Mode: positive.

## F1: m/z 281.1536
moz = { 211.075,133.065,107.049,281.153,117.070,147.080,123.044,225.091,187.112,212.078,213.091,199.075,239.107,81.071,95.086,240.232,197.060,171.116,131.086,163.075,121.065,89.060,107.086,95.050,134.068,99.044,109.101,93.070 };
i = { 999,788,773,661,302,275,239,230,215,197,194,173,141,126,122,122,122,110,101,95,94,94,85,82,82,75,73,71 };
ann = ["C14H11O2+ (C5H10 lost)","C9H9O+","C7H7O+","C19H21O2+ (precursor)","C9H9+","C10H11O+","C7H7O2+","C15H13O2+ (C4H8 lost)","C13H15O+ (C6H6O lost)","","C14H13O2+ (C5H8 lost)","C13H11O2+ (C6H10 lost)","C16H15O2+ (C3H6 lost)","C6H9+","C7H11+","","C13H9O2+ (C6H12 lost)","C13H15+","C10H11+","C10H11O2+","C8H9O+","","C8H11+","C6H7O+","","C5H7O2+","C8H13+","C7H9+"]
Assignment: Ion C19H21O2+, likely [M+H]+ of C19H20O2; structure open. Elutes at 258 s.
Structure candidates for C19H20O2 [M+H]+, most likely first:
  Oc1ccc2cc1Oc1ccc(cc1)CCCC=CCC2: 46%
  not listed: 54%

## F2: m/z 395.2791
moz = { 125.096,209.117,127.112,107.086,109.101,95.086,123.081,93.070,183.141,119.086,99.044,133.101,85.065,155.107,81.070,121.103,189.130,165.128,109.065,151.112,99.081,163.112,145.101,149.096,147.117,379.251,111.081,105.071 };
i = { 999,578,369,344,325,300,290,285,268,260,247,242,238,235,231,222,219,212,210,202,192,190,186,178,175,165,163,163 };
ann = ["C8H13O+","C12H17O3+","C8H15O+","C8H11+","C8H13+","C7H11+","C8H11O+","C7H9+","","C9H11+","C5H7O2+","C10H13+","C5H9O+","C9H15O2+","C6H9+","","","C11H17O+","C7H9O+","C10H15O+","C6H11O+","C11H15O+","C11H13+","C10H13O+","C11H15+","","C7H11O+",""]
Assignment: Best ion formula, uncertain: C23H39O5+. This spectrum alone may not be enough to confirm it. Elutes at 258 s.

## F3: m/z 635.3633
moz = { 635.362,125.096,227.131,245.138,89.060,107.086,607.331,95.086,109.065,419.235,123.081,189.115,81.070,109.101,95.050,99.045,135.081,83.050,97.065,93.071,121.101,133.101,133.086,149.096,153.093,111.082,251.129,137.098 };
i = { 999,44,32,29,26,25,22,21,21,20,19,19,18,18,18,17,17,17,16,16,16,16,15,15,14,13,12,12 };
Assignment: Small ions: 133.101 C10H13+, 133.086 C6H13O3+, 123.081 C8H11O+, 121.101 C9H13+, 109.101 C8H13+, 109.065 C7H9O+, 107.086 C8H11+, 99.045 C5H7O2+, 97.065 C6H9O+, 95.086 C7H11+, 95.050 C6H7O+, 89.060 C4H9O2+, 83.050 C5H7O+, 81.070 C6H9+. Commonly read as 133.086 (polyethylene glycol unit), 89.060 (polyethylene glycol unit), though other structures fit. Formula: undetermined. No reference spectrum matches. Elutes at 259 s.

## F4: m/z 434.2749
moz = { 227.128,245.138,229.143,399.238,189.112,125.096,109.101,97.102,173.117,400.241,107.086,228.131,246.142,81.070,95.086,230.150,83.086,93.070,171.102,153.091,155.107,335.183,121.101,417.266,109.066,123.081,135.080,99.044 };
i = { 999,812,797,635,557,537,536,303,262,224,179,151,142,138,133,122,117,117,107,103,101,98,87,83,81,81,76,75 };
ann = ["C12H19O4+","C12H21O5+","C12H21O4+","C21H35O7+ (H2O + NH3 lost)","C9H17O4+","C8H13O+","C8H13+","C7H13+","C9H17O3+","","C8H11+","","","C6H9+","C7H11+","","C6H11+","C7H9+","C9H15O3+","C9H13O2+","C9H15O2+","","C9H13+","","","C8H11O+","C9H11O+","C5H7O2+"]
Assignment: Ion C21H40NO8+, likely [M+NH4]+ of C21H36O8; structure open. Elutes at 259 s.

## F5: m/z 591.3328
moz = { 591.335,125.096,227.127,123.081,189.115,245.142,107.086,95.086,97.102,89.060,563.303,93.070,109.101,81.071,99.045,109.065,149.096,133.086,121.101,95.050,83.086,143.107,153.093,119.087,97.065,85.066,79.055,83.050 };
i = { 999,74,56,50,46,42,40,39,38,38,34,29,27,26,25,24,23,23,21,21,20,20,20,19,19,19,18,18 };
ann = ["C29H51O12+ (precursor)","C8H13O+","C12H19O4+","C8H11O+","","","C8H11+","C7H11+","C7H13+","C4H9O2+","","C7H9+","C8H13+","C6H9+","C5H7O2+","C7H9O+","C10H13O+","C6H13O3+","C9H13+","C6H7O+","C6H11+","C8H15O2+","","","C6H9O+","","C6H7+","C5H7O+"]
Assignment: Best ion formula, uncertain: C29H51O12+. Another ion of the same compound would help confirm this. Elutes at 259 s.

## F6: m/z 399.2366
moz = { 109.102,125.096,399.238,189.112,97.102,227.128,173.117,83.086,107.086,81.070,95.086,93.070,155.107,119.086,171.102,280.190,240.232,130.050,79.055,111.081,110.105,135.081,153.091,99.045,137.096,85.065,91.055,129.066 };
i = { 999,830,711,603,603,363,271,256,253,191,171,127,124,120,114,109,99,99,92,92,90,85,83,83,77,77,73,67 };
ann = ["C8H13+","C8H13O+","C21H35O7+ (precursor)","C9H17O4+","C7H13+","C12H19O4+","C9H17O3+","C6H11+","C8H11+","C6H9+","C7H11+","C7H9+","C9H15O2+","C9H11+","C9H15O3+","","","","C6H7+","C7H11O+","","C9H11O+","C9H13O2+","C5H7O2+","C9H13O+","C5H9O+","C7H7+",""]
Assignment: Ion C21H35O7+, likely [M+H]+ of C21H34O7; structure open. Elutes at 259 s.

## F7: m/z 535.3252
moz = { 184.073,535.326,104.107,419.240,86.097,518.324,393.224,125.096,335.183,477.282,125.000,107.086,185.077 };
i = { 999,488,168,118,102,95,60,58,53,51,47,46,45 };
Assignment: Small ions: 104.107 C5H14NO+, 86.097 C5H12N+. Commonly read as 104.107 (choline), though other structures fit. Formula: undetermined. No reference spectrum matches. Elutes at 259 s.

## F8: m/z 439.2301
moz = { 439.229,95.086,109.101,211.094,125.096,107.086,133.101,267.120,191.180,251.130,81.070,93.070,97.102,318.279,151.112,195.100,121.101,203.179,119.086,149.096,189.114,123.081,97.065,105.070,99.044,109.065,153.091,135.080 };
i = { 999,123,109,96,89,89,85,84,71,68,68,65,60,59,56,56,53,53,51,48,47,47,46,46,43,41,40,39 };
ann = ["C21H36NaO8+ (precursor)","C7H11+","C8H13+","C9H16NaO4+","C8H13O+","C8H11+","C10H13+","C12H20NaO5+","C14H23+","","C6H9+","C7H9+","C7H13+","","C10H15O+","C9H16NaO3+","C9H13+","C15H23+","C9H11+","C10H13O+","","C8H11O+","C6H9O+","C8H9+","C5H7O2+","C7H9O+","C9H13O2+","C9H11O+"]
Assignment: Ion C21H36NaO8+, likely [M+Na]+ of C21H36O8; structure open. This scan alone may not settle the call. Elutes at 260 s.

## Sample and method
Listed for the study as a whole: Homo sapiens, environmental samples
MS platform: Orbitrap (Q-Exactive)
Study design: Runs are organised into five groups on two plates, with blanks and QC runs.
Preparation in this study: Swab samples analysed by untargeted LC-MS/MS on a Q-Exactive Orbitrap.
Sample metadata: material: swab
